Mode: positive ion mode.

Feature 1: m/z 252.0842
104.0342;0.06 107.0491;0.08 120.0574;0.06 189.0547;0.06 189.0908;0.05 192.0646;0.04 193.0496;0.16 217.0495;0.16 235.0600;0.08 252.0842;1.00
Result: Composition C10H15NNaO5+; not identified further. Another ion of the same compound would help confirm this. Retention time: 135 s.

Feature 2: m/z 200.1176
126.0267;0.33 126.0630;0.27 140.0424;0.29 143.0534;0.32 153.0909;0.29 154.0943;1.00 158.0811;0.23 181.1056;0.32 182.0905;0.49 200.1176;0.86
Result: No formula scored well. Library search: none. Retention time: 135 s.

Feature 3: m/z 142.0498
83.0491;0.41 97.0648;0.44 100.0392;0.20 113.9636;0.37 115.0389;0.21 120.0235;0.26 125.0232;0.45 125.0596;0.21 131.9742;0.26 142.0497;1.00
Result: Composition C6H8NO3+; not identified further. This scan alone may not settle the call. Retention time: 136 s.

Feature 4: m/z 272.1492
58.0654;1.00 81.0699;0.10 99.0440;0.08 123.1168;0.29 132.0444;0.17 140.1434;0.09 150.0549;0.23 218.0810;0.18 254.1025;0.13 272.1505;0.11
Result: Composition C13H22NO5+; not identified further. This scan alone may not settle the call. (p = 0.93). Retention time: 138 s.
Peak formulas, by exact mass: 58.0654: C3H8N+; 81.0699: C6H9+; 99.0440: C5H7O2+; 123.1168: C9H15+; 132.0444: C8H6NO+; 140.1434: C9H18N+; 272.1505: C13H22NO5+ (precursor)

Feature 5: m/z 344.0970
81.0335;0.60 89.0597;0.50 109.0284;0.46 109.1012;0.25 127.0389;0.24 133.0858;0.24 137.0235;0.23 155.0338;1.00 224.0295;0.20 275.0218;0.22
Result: C14H18NO9+; most likely C14H14O9 as [M+NH4]+. No structure assigned. This scan alone may not settle the call. (p = 0.76). Retention time: 138 s.
Peak formulas, by exact mass: 81.0335: C5H5O+; 89.0597: C4H9O2+; 109.0284: C6H5O2+; 109.1012: C8H13+; 127.0389: C6H7O3+; 137.0235: C7H5O3+; 155.0338: C7H7O4+

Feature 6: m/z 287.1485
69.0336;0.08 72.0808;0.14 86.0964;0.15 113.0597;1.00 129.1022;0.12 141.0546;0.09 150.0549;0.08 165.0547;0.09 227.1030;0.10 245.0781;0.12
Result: Low-mass fragments fit 141.0546 C7H9O3+, 129.1022 C6H13N2O+, 113.0597 C6H9O2+, 86.0964 C5H12N+, 72.0808 C4H10N+, 69.0336 C4H5O+. No formula scored well. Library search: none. Retention time: 138 s.

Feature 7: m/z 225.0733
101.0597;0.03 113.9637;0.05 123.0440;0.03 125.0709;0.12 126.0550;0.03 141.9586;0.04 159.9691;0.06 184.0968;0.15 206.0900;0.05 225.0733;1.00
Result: Best ion formula, uncertain: C9H14NaO5+. Retention time: 138 s.

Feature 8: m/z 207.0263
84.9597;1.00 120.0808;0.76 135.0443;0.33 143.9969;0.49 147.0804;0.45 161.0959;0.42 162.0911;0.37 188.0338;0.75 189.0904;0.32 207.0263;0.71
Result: No formula scored well. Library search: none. Retention time: 139 s.

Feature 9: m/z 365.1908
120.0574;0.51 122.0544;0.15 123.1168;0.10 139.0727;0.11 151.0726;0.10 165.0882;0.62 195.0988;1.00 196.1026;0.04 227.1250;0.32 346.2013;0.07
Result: Best ion formula, uncertain: C17H31ClNO5+. The selected precursor is its M+1 isotope peak. Retention time: 139 s.

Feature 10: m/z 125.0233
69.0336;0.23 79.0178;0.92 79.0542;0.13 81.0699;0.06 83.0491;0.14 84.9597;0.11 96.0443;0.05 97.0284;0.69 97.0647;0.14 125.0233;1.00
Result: C6H5O3+; most likely C6H4O3 as [M+H]+. No structure assigned. (p = 0.76). Retention time: 139 s.
Peak formulas, by exact mass: 69.0336: C4H5O+ (C2O2 lost); 79.0178: C5H3O+ (CH2O2 lost); 97.0284: C5H5O2+ (CO lost); 125.0233: C6H5O3+ (precursor)
Chance of each structure for C6H4O3 [M+H]+: 0.05 2,5-Furandicarboxaldehyde, O=Cc1ccc(C=O)o1; 0.04 6-oxopyran-3-carbaldehyde, O=Cc1ccc(=O)oc1; 0.04 2-(5-oxofuran-2-ylidene)acetaldehyde, O=CC=C1C=CC(=O)O1; 0.03 7,8-dioxabicyclo[4.2.0]octa-1,3,5-trien-2-ol, Oc1cccc2ooc12; 0.84 something else

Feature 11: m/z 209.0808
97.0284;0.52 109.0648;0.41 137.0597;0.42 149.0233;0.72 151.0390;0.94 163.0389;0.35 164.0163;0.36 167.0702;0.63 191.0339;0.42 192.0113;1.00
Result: Precursor loses C2H2O to 167.0702, C2H6O to 163.0389. Low-mass fragments fit 167.0702 C9H11O3+, 137.0597 C8H9O2+, 109.0648 C7H9O+, 97.0284 C5H5O2+. No formula scored well. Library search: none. Retention time: 139 s.

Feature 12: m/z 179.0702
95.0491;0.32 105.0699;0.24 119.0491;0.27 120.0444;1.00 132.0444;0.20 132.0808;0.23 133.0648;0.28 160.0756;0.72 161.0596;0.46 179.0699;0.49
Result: C10H11O3+; most likely C10H10O3 as [M+H]+. No structure assigned. Retention time: 140 s.

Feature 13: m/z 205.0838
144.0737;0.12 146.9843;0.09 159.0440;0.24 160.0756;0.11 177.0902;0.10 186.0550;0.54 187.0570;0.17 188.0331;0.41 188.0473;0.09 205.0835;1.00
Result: Best ion formula, uncertain: C10H14NaO3+. This scan alone may not settle the call. Much of the strong signal is not assigned to this ion. Retention time: 140 s.

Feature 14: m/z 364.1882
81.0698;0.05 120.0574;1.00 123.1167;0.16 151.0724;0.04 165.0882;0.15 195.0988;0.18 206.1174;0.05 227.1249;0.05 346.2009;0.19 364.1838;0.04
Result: C17H31ClNO5+; most likely C17H30ClNO5 as [M+H]+. No structure assigned. (p = 0.77). Retention time: 142 s.
Peak formulas, by exact mass: 81.0698: C6H9+; 120.0574: C5H11ClN+; 123.1167: C9H15+
Chance of each structure for C17H30ClNO5 [M+H]+: 0.18 CC1(C)CC(OC(=O)CCC(=O)OCCO)CC(C)(C)N1CCCl (in silico); 0.82 something else

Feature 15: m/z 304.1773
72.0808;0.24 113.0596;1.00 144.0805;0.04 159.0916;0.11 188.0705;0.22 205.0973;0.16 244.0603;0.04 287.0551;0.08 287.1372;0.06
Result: Low-mass fragments fit 159.0916 C10H11N2+, 113.0596 C6H9O2+, 72.0808 C4H10N+. No formula scored well. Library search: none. Retention time: 143 s.

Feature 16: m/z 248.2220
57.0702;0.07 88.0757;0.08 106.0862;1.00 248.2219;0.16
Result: C13H30NO3+; most likely C13H29NO3 as [M+H]+. No structure assigned. Class: Organonitrogen compounds. (p = 0.82). Retention time: 144 s.
Peak formulas, by exact mass: 57.0702: C4H9+; 88.0757: C4H10NO+; 106.0862: C4H12NO2+; 248.2219: C13H30NO3+ (precursor)

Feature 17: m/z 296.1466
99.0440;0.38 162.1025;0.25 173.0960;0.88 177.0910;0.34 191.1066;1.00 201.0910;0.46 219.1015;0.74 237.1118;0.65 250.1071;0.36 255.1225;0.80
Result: Best ion formula, uncertain: C15H22NO5+. (p = 0.67). Retention time: 145 s.
Peak formulas, by exact mass: 99.0440: C5H7O2+; 173.0960: C12H13O+; 177.0910: C11H13O2+; 191.1066: C12H15O2+; 201.0910: C13H13O2+ (C2H9NO3 lost); 219.1015: C13H15O3+ (C2H7NO2 lost); 237.1118: C13H17O4+ (C2H5NO lost); 250.1071: C13H16NO4+ (C2H6O lost); 255.1225: C13H19O5+ (C2H3N lost)

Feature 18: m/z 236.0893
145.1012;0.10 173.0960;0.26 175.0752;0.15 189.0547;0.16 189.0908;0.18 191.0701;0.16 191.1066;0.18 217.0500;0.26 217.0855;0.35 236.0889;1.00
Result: Composition C10H15NNaO4+; not identified further. Another ion of the same compound would help confirm this. Much of the strong signal is not assigned to this ion. Retention time: 146 s.

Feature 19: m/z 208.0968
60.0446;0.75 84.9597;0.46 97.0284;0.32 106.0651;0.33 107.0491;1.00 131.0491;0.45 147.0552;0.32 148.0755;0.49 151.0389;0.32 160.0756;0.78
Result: Tentatively 3-acetamido-3-phenylpropanoic acid, CC(=O)NC(CC(=O)O)c1ccccc1 (C11H13NO3, [M+H]+). (p = 0.67). Retention time: 148 s.
Peak formulas, by exact mass: 60.0446: C2H6NO+; 97.0284: C5H5O2+; 106.0651: C7H8N+; 107.0491: C7H7O+; 131.0491: C9H7O+ (C2H7NO2 lost); 148.0755: C9H10NO+ (C2H4O2 lost); 151.0389: C8H7O3+ (C3H7N lost); 160.0756: C10H10NO+ (CH4O2 lost)
Chance of each structure for C11H13NO3 [M+H]+: 0.67 3-acetamido-3-phenylpropanoic acid, CC(=O)NC(CC(=O)O)c1ccccc1; 0.33 something else

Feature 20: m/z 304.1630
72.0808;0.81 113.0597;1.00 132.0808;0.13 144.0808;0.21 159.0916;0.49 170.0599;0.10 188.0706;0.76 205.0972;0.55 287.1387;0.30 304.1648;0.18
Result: Low-mass fragments fit 132.0808 C9H10N+, 113.0597 C6H9O2+, 72.0808 C4H10N+. Candidate ion formulas, none certain: C14H23N3NaO3+ (score 0.26, explains 82%). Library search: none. Retention time: 148 s.

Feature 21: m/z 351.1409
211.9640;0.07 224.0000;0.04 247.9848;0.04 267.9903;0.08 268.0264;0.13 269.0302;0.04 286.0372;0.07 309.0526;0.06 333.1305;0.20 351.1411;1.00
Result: C16H24NaO7+; most likely C16H24O7 as [M+Na]+. No structure assigned. Retention time: 149 s.

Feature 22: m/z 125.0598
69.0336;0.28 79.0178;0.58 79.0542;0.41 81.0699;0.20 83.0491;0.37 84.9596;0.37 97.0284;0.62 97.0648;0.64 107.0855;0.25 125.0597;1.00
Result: Precursor loses CO to 97.0648, C2H4 to 97.0284, CH2O2 to 79.0542, C2H6O to 79.0178. Low-mass fragments fit 97.0648 C6H9O+, 97.0284 C5H5O2+, 83.0491 C5H7O+, 81.0699 C6H9+, 79.0542 C6H7+, 79.0178 C5H3O+, 69.0336 C4H5O+. No formula scored well. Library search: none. Retention time: 149 s.

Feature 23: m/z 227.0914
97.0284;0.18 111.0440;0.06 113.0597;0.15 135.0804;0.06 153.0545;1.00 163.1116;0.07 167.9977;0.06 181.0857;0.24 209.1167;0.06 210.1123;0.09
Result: C11H15O5+; most likely C11H14O5 as [M+H]+. No structure assigned. (p = 0.89). Retention time: 149 s.
Peak formulas, by exact mass: 97.0284: C5H5O2+; 111.0440: C6H7O2+; 113.0597: C6H9O2+; 135.0804: C9H11O+ (C2H4O4 lost); 153.0545: C8H9O3+ (C3H6O2 lost); 181.0857: C10H13O3+ (CH2O2 lost)

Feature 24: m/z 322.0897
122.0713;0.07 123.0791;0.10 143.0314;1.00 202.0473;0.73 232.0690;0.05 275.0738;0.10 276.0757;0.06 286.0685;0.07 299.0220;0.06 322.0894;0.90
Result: C13H17NNaO7+; most likely C13H17NO7 as [M+Na]+. No structure assigned. This scan alone may not settle the call. (p = 0.93). Retention time: 150 s.
Peak formulas, by exact mass: 143.0314: C4H8NaO4+; 202.0473: C9H9NNaO3+; 322.0894: C13H17NNaO7+ (precursor)
Chance of each structure for C13H17NO7 [M+Na]+: 0.10 O=CC(Nc1ccc(C(=O)O)cc1)C(O)C(O)C(O)CO (in silico); 0.05 O=C(O)c1ccccc1NC1OC(CO)C(O)C(O)C1O; 0.04 N-(4-carboxyphenyl)hexopyranosylamine, O=C(O)c1ccc(NC2OC(CO)C(O)C(O)C2O)cc1; 0.81 something else

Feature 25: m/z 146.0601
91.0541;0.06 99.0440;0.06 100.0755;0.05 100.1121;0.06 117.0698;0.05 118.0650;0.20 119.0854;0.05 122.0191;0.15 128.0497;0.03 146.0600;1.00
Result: Composition C9H8NO+; not identified further. Retention time: 150 s.

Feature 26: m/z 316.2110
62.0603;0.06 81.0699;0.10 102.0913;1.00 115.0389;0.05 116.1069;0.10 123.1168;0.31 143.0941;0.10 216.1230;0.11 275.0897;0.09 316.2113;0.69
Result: Tentatively COC(=O)CCC(=O)OCCN1C(C)(C)CC(O)CC1(C)C or a related isomer (C16H29NO5, [M+H]+). (p = 0.52). Retention time: 151 s.
Peak formulas, by exact mass: 62.0603: C2H8NO+; 81.0699: C6H9+; 102.0913: C5H12NO+; 115.0389: C5H7O3+; 116.1069: C6H14NO+; 123.1168: C9H15+; 216.1230: C10H18NO4+; 316.2113: C16H30NO5+ (precursor)
Chance of each structure for C16H29NO5 [M+H]+: 0.20 COC(=O)CCC(=O)OCCN1C(C)(C)CC(O)CC1(C)C; 0.06 C=C(CC(=O)OC)OOCCN1C(C)(C)CC(O)CC1(C)C; 0.05 COC(=O)CCC(=O)OCCN1C(C)(C)CCC(O)C1(C)C; 0.03 COC(=O)CCC(=O)OC1CC(C)(C)N(CCO)C(C)(C)C1 (in silico); 0.66 something else

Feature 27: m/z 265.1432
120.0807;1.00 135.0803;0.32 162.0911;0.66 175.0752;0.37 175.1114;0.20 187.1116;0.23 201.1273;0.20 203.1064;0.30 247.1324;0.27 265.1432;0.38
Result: Precursor loses H2O to 247.1324, CH2O2 + H2O to 201.1273. Low-mass fragments fit 135.0803 C9H11O+, 120.0807 C8H10N+. Possible markers: 120.0807 (phenylalanine immonium). No formula scored well. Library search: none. Retention time: 151 s.

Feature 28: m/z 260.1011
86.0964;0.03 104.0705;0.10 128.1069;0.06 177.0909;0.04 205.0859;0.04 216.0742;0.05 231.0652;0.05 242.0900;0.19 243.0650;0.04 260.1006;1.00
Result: Best ion formula, uncertain: C11H15N3NaO3+. Another ion of the same compound would help confirm this. (p = 0.60). Retention time: 152 s.
Peak formulas, by exact mass: 86.0964: C5H12N+; 104.0705: C4H10NO2+; 128.1069: C7H14NO+; 216.0742: C9H11N3NaO2+ (C2H4O lost); 242.0900: C11H13N3NaO2+ (H2O lost); 260.1006: C11H15N3NaO3+ (precursor)

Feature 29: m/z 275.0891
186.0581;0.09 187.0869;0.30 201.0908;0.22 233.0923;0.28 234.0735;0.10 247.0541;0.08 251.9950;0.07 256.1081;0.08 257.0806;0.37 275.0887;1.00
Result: No formula scored well. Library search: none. Retention time: 153 s.

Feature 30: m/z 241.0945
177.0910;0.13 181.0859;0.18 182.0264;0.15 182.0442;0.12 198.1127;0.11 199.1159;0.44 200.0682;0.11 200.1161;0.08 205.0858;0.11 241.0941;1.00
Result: Composition C12H14N2NaO2+; not identified further. Another ion of the same compound would help confirm this. Retention time: 154 s.

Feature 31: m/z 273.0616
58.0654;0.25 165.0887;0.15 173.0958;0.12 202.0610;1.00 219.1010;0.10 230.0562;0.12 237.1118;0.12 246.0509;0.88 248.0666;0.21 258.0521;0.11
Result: C12H9N4O4+; most likely C12H8N4O4 as [M+H]+. No structure assigned. (p = 0.77). Retention time: 154 s.
Peak formulas, by exact mass: 202.0610: C10H8N3O2+ (C2HNO2 lost); 230.0562: C11H8N3O3+ (HNCO lost); 246.0509: C11H8N3O4+ (HCN lost)

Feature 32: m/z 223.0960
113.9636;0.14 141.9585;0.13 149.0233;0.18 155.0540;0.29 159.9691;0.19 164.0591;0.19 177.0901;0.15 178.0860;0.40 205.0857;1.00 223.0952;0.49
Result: C12H15O4+; most likely C12H14O4 as [M+H]+. No structure assigned. Retention time: 155 s.

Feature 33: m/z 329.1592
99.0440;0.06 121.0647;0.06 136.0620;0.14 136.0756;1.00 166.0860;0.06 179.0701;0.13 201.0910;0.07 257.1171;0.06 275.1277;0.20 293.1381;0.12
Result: Precursor loses 2 H2O to 293.1381, 3 H2O to 275.1277. Low-mass fragments fit 136.0756 C8H10NO+, 136.0620 C5H6N5+, 121.0647 C8H9O+, 99.0440 C5H7O2+. Possible markers: 136.0756 (tyrosine immonium). No formula scored well. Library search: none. Retention time: 155 s.

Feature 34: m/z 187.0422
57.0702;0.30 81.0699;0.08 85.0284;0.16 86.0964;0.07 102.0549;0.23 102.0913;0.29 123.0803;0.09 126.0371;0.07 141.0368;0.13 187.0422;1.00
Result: Precursor loses CH2O2 to 141.0368. Low-mass fragments fit 123.0803 C8H11O+, 85.0284 C4H5O2+, 81.0699 C6H9+, 57.0702 C4H9+. No formula scored well. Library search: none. Retention time: 155 s.

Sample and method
Organism or sample type: Alternaria
Mass spectrometer: Q Exactive
Study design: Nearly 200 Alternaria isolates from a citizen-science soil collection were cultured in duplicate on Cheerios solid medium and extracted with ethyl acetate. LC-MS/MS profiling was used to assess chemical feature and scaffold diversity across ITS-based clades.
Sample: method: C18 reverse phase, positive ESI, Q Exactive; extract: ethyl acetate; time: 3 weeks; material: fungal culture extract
Data set: Chemical and Genetic Fungal Diversity
